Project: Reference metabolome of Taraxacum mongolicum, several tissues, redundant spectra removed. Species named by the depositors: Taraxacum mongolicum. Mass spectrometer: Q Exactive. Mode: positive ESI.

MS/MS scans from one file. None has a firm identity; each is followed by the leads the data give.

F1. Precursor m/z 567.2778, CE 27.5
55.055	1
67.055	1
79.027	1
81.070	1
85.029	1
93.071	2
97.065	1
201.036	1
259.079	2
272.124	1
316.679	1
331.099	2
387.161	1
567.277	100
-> Tentative composition C27H44NaO11+. Estimated probability 0.55.
Assigned peaks: 567.277 C27H44NaO11+ (precursor); 259.079 C9H16NaO7+; 97.065 C6H9O+; 93.071 C7H9+; 85.029 C4H5O2+; 81.070 C6H9+; 67.055 C5H7+; 55.055 C4H7+

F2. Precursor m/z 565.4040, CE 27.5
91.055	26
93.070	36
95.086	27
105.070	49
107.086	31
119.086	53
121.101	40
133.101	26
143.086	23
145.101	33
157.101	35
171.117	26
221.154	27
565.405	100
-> [M+H]+ of C40H52O2; a weak lead is CC(C#CC1=C(C)CC(O)CC1(C)C)=CC=CC(C)=CC=CC=C(C)C=CC=C(C)C#CC1C(C)=CC(O)CC1(C)C or something close to it. Class: Prenol lipids. Estimated probability 0.51.
Ranked candidates: 0.05 violaxanthin, CC(C=CC=C(C)C=CC12OC1(C)CC(O)CC2(C)C)=CC=CC=C(C)C=CC=C(C)C=CC12OC1(C)CC(O)CC2(C)C as [M+H-2H2O]+; 0.05 CC(C#CC1=C(C)CC(O)CC1(C)C)=CC=CC(C)=CC=CC=C(C)C=CC=C(C)C#CC1C(C)=CC(O)CC1(C)C as [M+H]+; 0.90 not listed
Assigned peaks: 565.405 C40H53O2+ (precursor); 221.154 C14H21O2+; 171.117 C13H15+; 157.101 C12H13+; 145.101 C11H13+; 143.086 C11H11+; 133.101 C10H13+; 121.101 C9H13+; 119.086 C9H11+; 107.086 C8H11+; 105.070 C8H9+; 95.086 C7H11+; 93.070 C7H9+; 91.055 C7H7+

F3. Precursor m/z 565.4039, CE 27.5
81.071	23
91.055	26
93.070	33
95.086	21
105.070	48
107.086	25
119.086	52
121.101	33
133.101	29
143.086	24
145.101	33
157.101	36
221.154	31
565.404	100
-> [M+H]+ of C40H52O2; a weak lead is CC(C#CC1=C(C)CC(O)CC1(C)C)=CC=CC(C)=CC=CC=C(C)C=CC=C(C)C#CC1C(C)=CC(O)CC1(C)C or something close to it. Class: Prenol lipids. Estimated probability 0.51.
Ranked candidates: 0.05 violaxanthin, CC(C=CC=C(C)C=CC12OC1(C)CC(O)CC2(C)C)=CC=CC=C(C)C=CC=C(C)C=CC12OC1(C)CC(O)CC2(C)C as [M+H-2H2O]+; 0.05 CC(C#CC1=C(C)CC(O)CC1(C)C)=CC=CC(C)=CC=CC=C(C)C=CC=C(C)C#CC1C(C)=CC(O)CC1(C)C as [M+H]+; 0.90 not listed
Assigned peaks: 565.404 C40H53O2+ (precursor); 221.154 C14H21O2+; 157.101 C12H13+; 145.101 C11H13+; 143.086 C11H11+; 133.101 C10H13+; 121.101 C9H13+; 119.086 C9H11+; 107.086 C8H11+; 105.070 C8H9+; 95.086 C7H11+; 93.070 C7H9+; 91.055 C7H7+; 81.071 C6H9+

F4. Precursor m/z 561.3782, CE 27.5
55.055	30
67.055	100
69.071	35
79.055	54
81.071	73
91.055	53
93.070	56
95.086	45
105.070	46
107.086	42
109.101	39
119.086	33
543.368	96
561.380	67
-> C33H53O7+; most likely C33H52O7 as [M+H]+. No structure assigned. Estimated probability 0.75.
Assigned peaks: 561.380 C33H53O7+ (precursor); 543.368 C33H51O6+ (loss of H2O); 119.086 C9H11+; 109.101 C8H13+; 107.086 C8H11+; 105.070 C8H9+; 95.086 C7H11+; 93.070 C7H9+; 91.055 C7H7+; 81.071 C6H9+; 79.055 C6H7+; 69.071 C5H9+; 67.055 C5H7+; 55.055 C4H7+

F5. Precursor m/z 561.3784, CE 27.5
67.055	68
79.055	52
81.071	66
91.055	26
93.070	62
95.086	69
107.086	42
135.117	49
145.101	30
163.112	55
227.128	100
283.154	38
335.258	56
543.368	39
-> C33H53O7+; most likely C33H52O7 as [M+H]+. No structure assigned. Estimated probability 0.76.
Assigned peaks: 543.368 C33H51O6+ (loss of H2O); 335.258 C21H35O3+; 283.154 C15H23O5+; 227.128 C12H19O4+; 163.112 C11H15O+; 145.101 C11H13+; 135.117 C10H15+; 107.086 C8H11+; 95.086 C7H11+; 93.070 C7H9+; 91.055 C7H7+; 81.071 C6H9+; 79.055 C6H7+; 67.055 C5H7+

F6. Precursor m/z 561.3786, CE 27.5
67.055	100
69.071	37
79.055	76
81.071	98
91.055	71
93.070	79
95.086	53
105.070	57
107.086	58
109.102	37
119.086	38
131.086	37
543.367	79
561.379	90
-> C33H53O7+; most likely C33H52O7 as [M+H]+. No structure assigned. Estimated probability 0.74.
Assigned peaks: 561.379 C33H53O7+ (precursor); 131.086 C10H11+; 119.086 C9H11+; 109.102 C8H13+; 107.086 C8H11+; 105.070 C8H9+; 95.086 C7H11+; 93.070 C7H9+; 91.055 C7H7+; 81.071 C6H9+; 79.055 C6H7+; 69.071 C5H9+; 67.055 C5H7+

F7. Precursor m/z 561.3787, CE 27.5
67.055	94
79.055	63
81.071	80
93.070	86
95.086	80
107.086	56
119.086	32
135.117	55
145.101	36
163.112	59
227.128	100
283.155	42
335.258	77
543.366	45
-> C33H53O7+; most likely C33H52O7 as [M+H]+. No structure assigned. Estimated probability 0.76.
Assigned peaks: 283.155 C15H23O5+; 227.128 C12H19O4+; 163.112 C11H15O+; 145.101 C11H13+; 135.117 C10H15+; 119.086 C9H11+; 107.086 C8H11+; 95.086 C7H11+; 93.070 C7H9+; 81.071 C6H9+; 79.055 C6H7+; 67.055 C5H7+

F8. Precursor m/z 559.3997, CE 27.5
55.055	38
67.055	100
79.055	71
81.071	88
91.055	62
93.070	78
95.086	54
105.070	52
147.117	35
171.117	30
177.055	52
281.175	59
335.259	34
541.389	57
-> Tentative composition C34H55O6+. Estimated probability 0.81.
Assigned peaks: 541.389 C34H53O5+ (loss of H2O); 335.259 C21H35O3+; 281.175 C16H25O4+; 177.055 C10H9O3+; 171.117 C13H15+; 147.117 C11H15+; 105.070 C8H9+; 95.086 C7H11+; 93.070 C7H9+; 91.055 C7H7+; 81.071 C6H9+; 79.055 C6H7+; 67.055 C5H7+; 55.055 C4H7+

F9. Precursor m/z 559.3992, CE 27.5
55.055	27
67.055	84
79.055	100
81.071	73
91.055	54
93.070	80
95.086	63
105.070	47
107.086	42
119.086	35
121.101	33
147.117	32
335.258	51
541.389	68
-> Tentative composition C34H55O6+. Estimated probability 0.81.
Assigned peaks: 541.389 C34H53O5+ (loss of H2O); 335.258 C21H35O3+; 147.117 C11H15+; 121.101 C9H13+; 119.086 C9H11+; 107.086 C8H11+; 105.070 C8H9+; 95.086 C7H11+; 93.070 C7H9+; 91.055 C7H7+; 81.071 C6H9+; 79.055 C6H7+; 67.055 C5H7+; 55.055 C4H7+

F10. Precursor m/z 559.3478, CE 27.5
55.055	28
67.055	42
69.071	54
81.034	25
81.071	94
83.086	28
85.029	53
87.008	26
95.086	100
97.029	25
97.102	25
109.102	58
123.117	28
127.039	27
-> Candidate ion formulas, none certain: C29H51O10+ (67% of fragment height). Top candidate: [M+H]+ of C29H50O10. If C29H51O10+: peaks explained: 127.039 C6H7O3+, 123.117 C9H15+, 109.102 C8H13+, 97.102 C7H13+, 97.029 C5H5O2+, 95.086 C7H11+, 87.008 C3H3O3+, 85.029 C4H5O2+, 83.086 C6H11+, 81.071 C6H9+, 81.034 C5H5O+, 69.071 C5H9+, 67.055 C5H7+, 55.055 C4H7+. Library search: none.

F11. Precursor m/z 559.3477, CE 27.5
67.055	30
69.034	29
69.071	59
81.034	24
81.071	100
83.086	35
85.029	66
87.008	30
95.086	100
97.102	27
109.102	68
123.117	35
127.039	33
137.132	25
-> Low-mass fragments fit 137.132 C10H17+, 127.039 C6H7O3+, 123.117 C9H15+, 109.102 C8H13+, 97.102 C7H13+, 95.086 C7H11+, 87.008 C3H3O3+, 85.029 C4H5O2+, 83.086 C6H11+, 81.071 C6H9+. Formula: undetermined. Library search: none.

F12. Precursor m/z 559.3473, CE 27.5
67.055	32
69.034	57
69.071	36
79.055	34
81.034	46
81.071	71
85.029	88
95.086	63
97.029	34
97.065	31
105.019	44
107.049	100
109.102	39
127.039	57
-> Low-mass fragments fit 127.039 C6H7O3+, 109.102 C8H13+, 107.049 C7H7O+, 105.019 C3H5O4+, 97.065 C6H9O+, 97.029 C5H5O2+, 95.086 C7H11+, 85.029 C4H5O2+, 81.071 C6H9+, 81.034 C5H5O+, 79.055 C6H7+. Formula: undetermined. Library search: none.

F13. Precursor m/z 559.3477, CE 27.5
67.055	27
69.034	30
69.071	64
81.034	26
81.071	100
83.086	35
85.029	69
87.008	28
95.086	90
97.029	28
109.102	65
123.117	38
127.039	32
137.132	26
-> Low-mass fragments fit 137.132 C10H17+, 127.039 C6H7O3+, 123.117 C9H15+, 109.102 C8H13+, 97.029 C5H5O2+, 95.086 C7H11+, 87.008 C3H3O3+, 85.029 C4H5O2+, 83.086 C6H11+, 81.071 C6H9+, 81.034 C5H5O+. Formula: undetermined. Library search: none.

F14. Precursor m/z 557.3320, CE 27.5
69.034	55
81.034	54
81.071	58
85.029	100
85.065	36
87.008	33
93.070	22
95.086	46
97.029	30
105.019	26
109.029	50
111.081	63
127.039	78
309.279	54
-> C29H49O10+; most likely C29H48O10 as [M+H]+. No structure assigned. Estimated probability 0.85.
Assigned peaks: 309.279 C20H37O2+; 127.039 C6H7O3+; 111.081 C7H11O+; 109.029 C6H5O2+; 105.019 C3H5O4+; 97.029 C5H5O2+; 95.086 C7H11+; 93.070 C7H9+; 87.008 C3H3O3+; 85.065 C5H9O+; 85.029 C4H5O2+; 81.071 C6H9+; 81.034 C5H5O+; 69.034 C4H5O+

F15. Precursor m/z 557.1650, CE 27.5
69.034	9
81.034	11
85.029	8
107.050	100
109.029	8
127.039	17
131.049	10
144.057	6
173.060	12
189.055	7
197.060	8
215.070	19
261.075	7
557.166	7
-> C28H29O12+; most likely C28H28O12 as [M+H]+. No structure assigned. Estimated probability 0.78.
Assigned peaks: 557.166 C28H29O12+ (precursor); 215.070 C13H11O3+; 197.060 C13H9O2+; 189.055 C11H9O3+; 173.060 C11H9O2+; 131.049 C9H7O+; 127.039 C6H7O3+; 109.029 C6H5O2+; 107.050 C7H7O+; 85.029 C4H5O2+; 81.034 C5H5O+; 69.034 C4H5O+

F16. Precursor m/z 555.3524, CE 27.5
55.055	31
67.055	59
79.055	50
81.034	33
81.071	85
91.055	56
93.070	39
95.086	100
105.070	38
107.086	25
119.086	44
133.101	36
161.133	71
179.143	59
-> Tentative composition C30H51O9+. Estimated probability 0.53.
Assigned peaks: 179.143 C12H19O+; 161.133 C12H17+; 133.101 C10H13+; 119.086 C9H11+; 107.086 C8H11+; 105.070 C8H9+; 95.086 C7H11+; 93.070 C7H9+; 91.055 C7H7+; 81.071 C6H9+; 81.034 C5H5O+; 79.055 C6H7+; 67.055 C5H7+; 55.055 C4H7+

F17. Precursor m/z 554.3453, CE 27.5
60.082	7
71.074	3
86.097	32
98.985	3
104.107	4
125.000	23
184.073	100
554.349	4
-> Tentatively the lipid PC 18:0;O (C26H52NO9P, [M+H]+). Estimated probability 0.91.
Assigned peaks: 554.349 C26H53NO9P+ (precursor); 184.073 C5H15NO4P+; 125.000 C2H6O4P+; 104.107 C5H14NO+; 86.097 C5H12N+; 60.082 C3H10N+

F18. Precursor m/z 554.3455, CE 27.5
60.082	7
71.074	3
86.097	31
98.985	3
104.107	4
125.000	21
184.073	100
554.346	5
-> Tentatively the lipid PC 18:0;O (C26H52NO9P, [M+H]+). Estimated probability 0.91.
Assigned peaks: 554.346 C26H53NO9P+ (precursor); 184.073 C5H15NO4P+; 125.000 C2H6O4P+; 86.097 C5H12N+; 60.082 C3H10N+

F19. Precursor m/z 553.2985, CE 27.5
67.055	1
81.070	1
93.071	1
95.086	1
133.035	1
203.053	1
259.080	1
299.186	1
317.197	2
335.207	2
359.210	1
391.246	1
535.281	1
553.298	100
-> Precursor loses C6H10O5 to 391.246. Candidate ion formulas, none certain: C27H46NaO10+ (72% of fragment height). Top candidate: [M+Na]+ of C27H46O10. If C27H46NaO10+: peaks explained: 391.246 C21H36NaO5+, 335.207 C16H31O7+, 317.197 C16H29O6+, 299.186 C16H27O5+, 259.080 C9H16NaO7+, 203.053 C6H12NaO6+, 95.086 C7H11+, 93.071 C7H9+, 81.070 C6H9+, 67.055 C5H7+. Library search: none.

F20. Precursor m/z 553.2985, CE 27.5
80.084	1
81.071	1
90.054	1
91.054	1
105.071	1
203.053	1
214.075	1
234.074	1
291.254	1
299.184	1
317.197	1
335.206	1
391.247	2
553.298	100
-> Tentative composition C27H46NaO10+. Estimated probability 0.65.
Assigned peaks: 553.298 C27H46NaO10+ (precursor); 391.247 C21H36NaO5+ (loss of C6H10O5); 335.206 C16H31O7+; 317.197 C16H29O6+; 299.184 C14H28NaO5+; 291.254 C16H35O4+; 203.053 C6H12NaO6+; 105.071 C8H9+; 91.054 C7H7+; 81.071 C6H9+

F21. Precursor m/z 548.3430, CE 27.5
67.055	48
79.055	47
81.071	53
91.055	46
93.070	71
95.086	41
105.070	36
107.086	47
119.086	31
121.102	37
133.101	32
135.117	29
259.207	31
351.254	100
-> Tentatively the lipid MGMG 18:3;O (C27H46O10, [M+NH4]+). Estimated probability 0.55.
Assigned peaks: 351.254 C21H35O4+ (loss of C6H15NO6); 259.207 C18H27O+; 135.117 C10H15+; 133.101 C10H13+; 121.102 C9H13+; 119.086 C9H11+; 107.086 C8H11+; 105.070 C8H9+; 95.086 C7H11+; 93.070 C7H9+; 91.055 C7H7+; 81.071 C6H9+; 79.055 C6H7+; 67.055 C5H7+

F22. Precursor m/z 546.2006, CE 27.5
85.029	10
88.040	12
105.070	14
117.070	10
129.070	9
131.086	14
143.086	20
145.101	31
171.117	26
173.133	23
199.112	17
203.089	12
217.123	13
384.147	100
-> Candidate ion formulas, none certain: C24H36NO11S+ (96% of fragment height). If C24H36NO11S+: fragment formulas: 384.147 C18H26NO6S+, 217.123 C14H17O2+, 203.089 C13H15S+, 199.112 C14H15O+, 173.133 C13H17+, 171.117 C13H15+, 145.101 C11H13+, 143.086 C11H11+, 131.086 C10H11+, 129.070 C10H9+, 117.070 C9H9+, 105.070 C8H9+, 85.029 C4H5O2+. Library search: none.

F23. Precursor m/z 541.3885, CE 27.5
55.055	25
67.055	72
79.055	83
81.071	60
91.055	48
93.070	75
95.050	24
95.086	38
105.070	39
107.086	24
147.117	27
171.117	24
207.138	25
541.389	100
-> Low-mass fragments fit 147.117 C11H15+, 107.086 C8H11+, 105.070 C8H9+, 95.086 C7H11+, 95.050 C6H7O+, 93.070 C7H9+, 91.055 C7H7+, 81.071 C6H9+, 79.055 C6H7+. Commonly read as 91.055 (benzyl or tropylium), though other structures fit. Formula: undetermined. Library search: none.

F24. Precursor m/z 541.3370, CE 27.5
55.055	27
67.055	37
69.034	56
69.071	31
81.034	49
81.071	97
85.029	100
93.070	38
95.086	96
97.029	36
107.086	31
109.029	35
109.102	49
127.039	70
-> C29H49O9+; most likely C29H48O9 as [M+H]+. No structure assigned. Estimated probability 0.88.
Assigned peaks: 127.039 C6H7O3+; 109.102 C8H13+; 109.029 C6H5O2+; 107.086 C8H11+; 97.029 C5H5O2+; 95.086 C7H11+; 93.070 C7H9+; 85.029 C4H5O2+; 81.071 C6H9+; 81.034 C5H5O+; 69.071 C5H9+; 69.034 C4H5O+; 67.055 C5H7+; 55.055 C4H7+

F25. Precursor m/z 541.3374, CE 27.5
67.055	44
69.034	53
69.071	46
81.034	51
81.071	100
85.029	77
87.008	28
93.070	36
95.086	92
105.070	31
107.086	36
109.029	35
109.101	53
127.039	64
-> C29H49O9+; most likely C29H48O9 as [M+H]+. No structure assigned. Estimated probability 0.87.
Assigned peaks: 127.039 C6H7O3+; 109.101 C8H13+; 109.029 C6H5O2+; 107.086 C8H11+; 105.070 C8H9+; 95.086 C7H11+; 93.070 C7H9+; 87.008 C3H3O3+; 85.029 C4H5O2+; 81.071 C6H9+; 81.034 C5H5O+; 69.071 C5H9+; 69.034 C4H5O+; 67.055 C5H7+

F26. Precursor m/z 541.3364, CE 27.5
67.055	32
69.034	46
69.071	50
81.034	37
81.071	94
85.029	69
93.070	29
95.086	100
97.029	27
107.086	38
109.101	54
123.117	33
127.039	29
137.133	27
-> C29H49O9+; most likely C29H48O9 as [M+H]+. No structure assigned. Estimated probability 0.87.
Assigned peaks: 137.133 C10H17+; 127.039 C6H7O3+; 123.117 C9H15+; 109.101 C8H13+; 107.086 C8H11+; 97.029 C5H5O2+; 95.086 C7H11+; 93.070 C7H9+; 85.029 C4H5O2+; 81.071 C6H9+; 81.034 C5H5O+; 69.071 C5H9+; 69.034 C4H5O+; 67.055 C5H7+

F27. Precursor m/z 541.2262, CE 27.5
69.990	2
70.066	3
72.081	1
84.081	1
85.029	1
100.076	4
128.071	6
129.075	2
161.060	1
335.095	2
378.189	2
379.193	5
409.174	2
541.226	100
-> Low-mass fragments fit 128.071 C6H10NO2+, 100.076 C5H10NO+, 85.029 C4H5O2+, 84.081 C5H10N+. Commonly read as 84.081 (lysine or pipecolate immonium), though other structures fit. Formula: undetermined. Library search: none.

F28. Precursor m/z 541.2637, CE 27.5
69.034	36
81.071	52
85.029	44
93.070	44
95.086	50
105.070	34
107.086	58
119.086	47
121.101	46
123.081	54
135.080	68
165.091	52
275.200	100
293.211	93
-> C27H41O11+; most likely C27H40O11 as [M+H]+. No structure assigned. Estimated probability 0.76.
Assigned peaks: 293.211 C18H29O3+; 275.200 C18H27O2+; 165.091 C10H13O2+; 135.080 C9H11O+; 123.081 C8H11O+; 121.101 C9H13+; 119.086 C9H11+; 107.086 C8H11+; 105.070 C8H9+; 95.086 C7H11+; 93.070 C7H9+; 85.029 C4H5O2+; 81.071 C6H9+; 69.034 C4H5O+

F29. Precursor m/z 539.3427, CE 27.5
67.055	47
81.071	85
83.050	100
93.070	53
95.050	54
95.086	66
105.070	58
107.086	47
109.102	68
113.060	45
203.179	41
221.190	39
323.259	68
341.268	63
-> Low-mass fragments fit 113.060 C6H9O2+, 109.102 C8H13+, 107.086 C8H11+, 105.070 C8H9+, 95.086 C7H11+, 95.050 C6H7O+, 93.070 C7H9+. Formula: undetermined. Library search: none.
